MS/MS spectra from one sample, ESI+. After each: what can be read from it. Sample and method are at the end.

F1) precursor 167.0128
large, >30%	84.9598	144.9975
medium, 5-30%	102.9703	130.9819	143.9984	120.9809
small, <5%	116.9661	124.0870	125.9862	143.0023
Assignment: Likely inorganic or metal-containing ion. It comes off at 0.4 min.

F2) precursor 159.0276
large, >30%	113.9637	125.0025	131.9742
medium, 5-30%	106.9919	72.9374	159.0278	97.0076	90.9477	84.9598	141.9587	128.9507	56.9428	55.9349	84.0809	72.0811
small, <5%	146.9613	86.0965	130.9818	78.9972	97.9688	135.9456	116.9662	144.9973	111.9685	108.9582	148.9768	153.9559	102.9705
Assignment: Likely inorganic or metal-containing ion. It comes off at 0.4 min.

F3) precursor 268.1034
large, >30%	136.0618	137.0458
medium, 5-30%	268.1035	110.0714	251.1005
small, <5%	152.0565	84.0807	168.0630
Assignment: [M+H]+ of C10H13N5O4, probably Adenosine, Nc1ncnc2c1ncn2C1OC(CO)C(O)C1O. Likely class: Purine nucleosides. It comes off at 0.4 min.
Ranked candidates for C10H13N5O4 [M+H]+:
Adenosine, Nc1ncnc2c1ncn2C1OC(CO)C(O)C1O 0.90
not listed 0.10
Annotated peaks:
m/z 110.0714 C5H8N3+
m/z 136.0618 C5H6N5+ protonated adenine
m/z 137.0458 C5H5N4O+
m/z 268.1035 C10H14N5O4+ precursor

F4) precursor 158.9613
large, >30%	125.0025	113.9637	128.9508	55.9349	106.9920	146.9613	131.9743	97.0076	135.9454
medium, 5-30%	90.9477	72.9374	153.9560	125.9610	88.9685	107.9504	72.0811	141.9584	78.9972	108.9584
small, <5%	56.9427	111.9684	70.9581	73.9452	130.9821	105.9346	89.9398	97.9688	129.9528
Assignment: Likely inorganic or metal-containing ion. It comes off at 0.5 min.

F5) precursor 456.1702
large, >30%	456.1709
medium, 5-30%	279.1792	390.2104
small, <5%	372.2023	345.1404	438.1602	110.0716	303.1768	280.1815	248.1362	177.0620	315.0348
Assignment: Ion C17H31N5NaO4S2+, likely [M+Na]+ of C17H31N5O4S2; structure open. Another ion of the same compound would help confirm this. It comes off at 0.4 min.
Annotated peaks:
m/z 110.0716 C5H8N3+
m/z 177.0620 C4H9N4O4+
m/z 279.1792 C12H24N4NaO2+
m/z 390.2104 C17H29N5NaO4+ (loss of H2S2)
m/z 438.1602 C17H29N5NaO3S2+ (loss of H2O)
m/z 456.1709 C17H31N5NaO4S2+ precursor

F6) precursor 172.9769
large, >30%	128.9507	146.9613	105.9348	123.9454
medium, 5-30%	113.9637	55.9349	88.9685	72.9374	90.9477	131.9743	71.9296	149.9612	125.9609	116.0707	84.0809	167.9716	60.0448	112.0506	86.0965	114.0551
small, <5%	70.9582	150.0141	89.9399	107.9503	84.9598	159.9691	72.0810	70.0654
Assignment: Likely inorganic or metal-containing ion. It comes off at 0.3 min.

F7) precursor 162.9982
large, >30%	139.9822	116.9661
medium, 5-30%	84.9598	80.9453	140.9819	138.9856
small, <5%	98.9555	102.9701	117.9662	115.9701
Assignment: Likely inorganic or metal-containing ion. It comes off at 0.5 min.

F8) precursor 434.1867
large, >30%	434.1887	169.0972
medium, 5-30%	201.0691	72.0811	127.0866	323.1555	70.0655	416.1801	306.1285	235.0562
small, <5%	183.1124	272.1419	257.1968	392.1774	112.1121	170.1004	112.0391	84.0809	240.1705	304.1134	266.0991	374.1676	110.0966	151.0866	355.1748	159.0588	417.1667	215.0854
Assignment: Ion C17H32N5O4S2+, likely [M+H]+ of C17H31N5O4S2; structure open. Likely class: Carboxylic acids and derivatives. It comes off at 0.4 min.
Annotated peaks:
m/z 70.0655 C4H8N+
m/z 72.0811 C4H10N+
m/z 84.0809 C5H10N+
m/z 110.0966 C7H12N+
m/z 112.0391 C5H6NO2+
m/z 112.1121 C7H14N+
m/z 127.0866 C6H11N2O+
m/z 151.0866 C8H11N2O+
m/z 159.0588 C6H11N2OS+
m/z 169.0972 C8H13N2O2+
m/z 183.1124 C9H15N2O2+
m/z 235.0562 C8H15N2O2S2+
m/z 240.1705 C12H22N3O2+
m/z 257.1968 C12H25N4O2+
m/z 266.0991 C9H20N3O2S2+
m/z 272.1419 C12H22N3O2S+
m/z 306.1285 C15H20N3O2S+
m/z 323.1555 C15H23N4O2S+
m/z 374.1676 C15H28N5O2S2+ (loss of C2H4O2)
m/z 392.1774 C15H30N5O3S2+ (loss of C2H2O)
m/z 416.1801 C17H30N5O3S2+ (loss of H2O)
m/z 434.1887 C17H32N5O4S2+ precursor

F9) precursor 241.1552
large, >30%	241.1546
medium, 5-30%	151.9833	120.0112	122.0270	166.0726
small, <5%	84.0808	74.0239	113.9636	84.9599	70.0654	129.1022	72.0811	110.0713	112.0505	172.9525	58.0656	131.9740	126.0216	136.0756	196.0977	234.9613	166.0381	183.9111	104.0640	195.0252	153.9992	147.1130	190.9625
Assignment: Ion formula probably C12H21N2O3+. This scan alone may not settle the call. It comes off at 0.3 min.

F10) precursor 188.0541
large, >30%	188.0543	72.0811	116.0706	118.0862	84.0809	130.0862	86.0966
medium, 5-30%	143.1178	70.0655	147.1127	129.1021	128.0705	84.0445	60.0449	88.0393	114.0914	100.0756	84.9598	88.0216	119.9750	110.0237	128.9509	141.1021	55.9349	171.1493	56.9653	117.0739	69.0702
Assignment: Fragments with one fitting formula: 116.0706 C5H10NO2+, 110.0237 C5H4NO2+, 88.0393 C3H6NO2+, 84.0809 C5H10N+, 84.0445 C4H6NO+, 70.0655 C4H8N+, 60.0449 C2H6NO+. Commonly read as 84.0809 (lysine or pipecolate immonium), 70.0655 (proline immonium), though other structures fit. It comes off at 0.4 min.

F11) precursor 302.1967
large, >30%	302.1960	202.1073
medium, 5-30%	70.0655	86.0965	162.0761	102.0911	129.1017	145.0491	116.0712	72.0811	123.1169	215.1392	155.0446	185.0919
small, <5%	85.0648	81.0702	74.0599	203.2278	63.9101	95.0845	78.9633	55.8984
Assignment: [M+H]+ of C15H27NO5; best candidate, uncertain: CC1(C)CC(OC(=O)CCC(=O)O)CC(C)(C)N1CCO. This scan alone may not settle the call. It comes off at 0.6 min.
Ranked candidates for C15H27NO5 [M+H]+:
CC1(C)CC(OC(=O)CCC(=O)O)CC(C)(C)N1CCO 0.56
CC1(C)CC(O)CC(C)(C)N1CCOC(=O)CCC(=O)O 0.04
CCON1C(C)(C)CC(OC(=O)CCC(=O)O)CC1(C)C 0.03
CC(O)N1C(C)(C)CC(OC(=O)CCC(=O)O)CC1(C)C 0.03
not listed 0.34
Annotated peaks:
m/z 70.0655 C4H8N+
m/z 72.0811 C4H10N+
m/z 74.0599 C3H8NO+
m/z 81.0702 C6H9+
m/z 85.0648 C5H9O+
m/z 86.0965 C5H12N+
m/z 102.0911 C5H12NO+
m/z 116.0712 C5H10NO2+
m/z 123.1169 C9H15+
m/z 145.0491 C6H9O4+
m/z 162.0761 C6H12NO4+
m/z 202.1073 C9H16NO4+
m/z 302.1960 C15H28NO5+ precursor

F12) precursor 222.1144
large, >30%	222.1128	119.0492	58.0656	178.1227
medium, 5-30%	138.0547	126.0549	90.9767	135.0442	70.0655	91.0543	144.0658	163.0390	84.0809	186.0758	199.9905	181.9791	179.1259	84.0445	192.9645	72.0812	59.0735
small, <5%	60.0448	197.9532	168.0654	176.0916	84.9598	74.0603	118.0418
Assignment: Fragments with one fitting formula: 144.0658 C6H10NO3+, 91.0543 C7H7+, 84.0809 C5H10N+, 84.0445 C4H6NO+, 74.0603 C3H8NO+, 72.0812 C4H10N+, 70.0655 C4H8N+, 60.0448 C2H6NO+, 58.0656 C3H8N+. Commonly read as 91.0543 (benzyl or tropylium), 84.0809 (lysine or pipecolate immonium), 84.0445 (glutamate or glutamine fragment), though other structures fit. It comes off at 0.3 min.

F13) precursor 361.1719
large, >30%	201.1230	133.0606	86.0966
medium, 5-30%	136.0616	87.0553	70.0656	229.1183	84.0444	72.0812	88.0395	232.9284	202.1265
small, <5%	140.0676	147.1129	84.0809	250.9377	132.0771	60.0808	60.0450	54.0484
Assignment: Ion C14H25N4O7+, likely [M+H]+ of C14H24N4O7; structure open. Likely class: Polypeptides. It comes off at 0.4 min.
Ranked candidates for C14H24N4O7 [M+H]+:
Asp-Leu-Asn, CC(C)CC(NC(=O)C(N)CC(=O)O)C(=O)NC(CC(N)=O)C(=O)O 0.15
not listed 0.85
Annotated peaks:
m/z 70.0656 C4H8N+
m/z 72.0812 C4H10N+
m/z 84.0444 C4H6NO+
m/z 84.0809 C5H10N+
m/z 86.0966 C5H12N+
m/z 87.0553 C3H7N2O+
m/z 88.0395 C3H6NO2+
m/z 132.0771 C4H10N3O2+
m/z 133.0606 C4H9N2O3+
m/z 147.1129 C6H15N2O2+
m/z 201.1230 C9H17N2O3+
m/z 229.1183 C10H17N2O4+

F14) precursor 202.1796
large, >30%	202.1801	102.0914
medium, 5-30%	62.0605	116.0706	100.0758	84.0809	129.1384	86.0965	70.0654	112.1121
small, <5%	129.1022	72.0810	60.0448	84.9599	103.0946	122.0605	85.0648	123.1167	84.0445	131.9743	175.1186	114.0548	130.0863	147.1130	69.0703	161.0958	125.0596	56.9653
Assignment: [M+H]+ of C11H23NO2, probably 4-Hydroxy-1-(2-hydroxyethyl)-2,2,6,6-tetramethylpiperidine, CC1(C)CC(O)CC(C)(C)N1CCO. It comes off at 0.4 min.
Ranked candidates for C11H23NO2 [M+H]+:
4-Hydroxy-1-(2-hydroxyethyl)-2,2,6,6-tetramethylpiperidine, CC1(C)CC(O)CC(C)(C)N1CCO 0.78
not listed 0.22
Annotated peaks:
m/z 60.0448 C2H6NO+
m/z 62.0605 C2H8NO+
m/z 70.0654 C4H8N+
m/z 72.0810 C4H10N+
m/z 84.0445 C4H6NO+
m/z 84.0809 C5H10N+ tetrahydropyridinium (piperidine type)
m/z 85.0648 C5H9O+
m/z 86.0965 C5H12N+
m/z 100.0758 C5H10NO+
m/z 102.0914 C5H12NO+
m/z 112.1121 C7H14N+ (loss of C4H10O2)
m/z 116.0706 C5H10NO2+ (loss of C6H14)
m/z 123.1167 C9H15+ (loss of C2H9NO2)
m/z 130.0863 C6H12NO2+ (loss of C5H12)
m/z 202.1801 C11H24NO2+ precursor

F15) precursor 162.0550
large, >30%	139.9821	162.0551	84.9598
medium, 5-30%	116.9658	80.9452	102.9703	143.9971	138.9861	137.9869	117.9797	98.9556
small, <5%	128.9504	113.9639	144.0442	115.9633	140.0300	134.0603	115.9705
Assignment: Probably not a sample metabolite as such: magnesium adduct ion, MgC3H12N3OS+. It comes off at 0.5 min.

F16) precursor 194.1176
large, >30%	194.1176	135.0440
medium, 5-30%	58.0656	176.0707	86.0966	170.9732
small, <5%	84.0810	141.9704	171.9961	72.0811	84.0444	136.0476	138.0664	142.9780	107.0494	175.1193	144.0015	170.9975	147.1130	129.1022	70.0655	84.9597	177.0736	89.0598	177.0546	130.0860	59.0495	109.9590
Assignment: Ion C11H16NO2+, likely [M+H]+ of C11H15NO2; structure open. It comes off at 0.4 min.
Annotated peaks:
m/z 58.0656 C3H8N+
m/z 72.0811 C4H10N+
m/z 84.0444 C4H6NO+
m/z 84.0810 C5H10N+
m/z 86.0966 C5H12N+
m/z 135.0440 C8H7O2+ (loss of C3H9N)
m/z 194.1176 C11H16NO2+ precursor

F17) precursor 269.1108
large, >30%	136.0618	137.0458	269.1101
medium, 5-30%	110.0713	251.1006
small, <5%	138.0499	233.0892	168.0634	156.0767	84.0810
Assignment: The ion is C10H18N2NaO5+. Another ion of the same compound would help confirm this. It comes off at 0.4 min.

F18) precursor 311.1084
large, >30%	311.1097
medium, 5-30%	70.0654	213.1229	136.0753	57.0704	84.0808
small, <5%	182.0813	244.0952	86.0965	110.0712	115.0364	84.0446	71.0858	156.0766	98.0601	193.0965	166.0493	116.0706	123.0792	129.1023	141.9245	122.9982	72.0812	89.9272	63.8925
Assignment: Fragments with one fitting formula: 156.0766 C6H10N3O2+, 116.0706 C5H10NO2+, 110.0712 C5H8N3+, 98.0601 C5H8NO+, 86.0965 C5H12N+, 84.0808 C5H10N+, 84.0446 C4H6NO+, 72.0812 C4H10N+, 71.0858 C5H11+, 70.0654 C4H8N+, 57.0704 C4H9+. Commonly read as 110.0712 (histidine immonium), 86.0965 (leucine or isoleucine immonium), 84.0808 (lysine or pipecolate immonium), though other structures fit. It comes off at 0.5 min.

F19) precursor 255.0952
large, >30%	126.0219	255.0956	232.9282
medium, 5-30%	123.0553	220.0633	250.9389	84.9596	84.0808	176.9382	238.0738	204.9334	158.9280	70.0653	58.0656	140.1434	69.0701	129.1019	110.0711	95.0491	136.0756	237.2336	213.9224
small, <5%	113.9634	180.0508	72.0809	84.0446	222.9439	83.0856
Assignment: The ion is C9H16N2NaO5+. Another ion of the same compound would help confirm this. It comes off at 0.4 min.

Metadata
Organism: Mus musculus
Acquired on: Q Exactive
Preparation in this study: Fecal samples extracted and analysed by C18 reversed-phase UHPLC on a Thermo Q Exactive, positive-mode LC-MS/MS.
Strain: C57BL/6N
Treatment: control (no sleep disruption)
Latitude and longitude as deposited: 42.06 N, 87.67 W
Time: before sleep disruption
Material: feces
Medium: high-fat diet
Method: C18 RP UHPLC, Q Exactive, positive mode
Title: ONR MouseStudy
